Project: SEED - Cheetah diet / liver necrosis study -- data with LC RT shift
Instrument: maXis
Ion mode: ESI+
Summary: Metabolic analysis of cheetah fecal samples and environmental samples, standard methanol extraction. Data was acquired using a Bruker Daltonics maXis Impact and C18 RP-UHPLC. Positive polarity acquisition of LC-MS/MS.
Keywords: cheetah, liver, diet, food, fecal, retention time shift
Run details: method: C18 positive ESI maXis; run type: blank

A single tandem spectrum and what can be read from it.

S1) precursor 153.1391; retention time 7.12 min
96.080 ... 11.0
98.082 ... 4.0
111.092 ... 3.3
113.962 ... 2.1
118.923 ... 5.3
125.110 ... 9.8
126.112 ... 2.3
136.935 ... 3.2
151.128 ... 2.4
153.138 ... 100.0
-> Ion formula C9H17N2+; adduct and structure open.
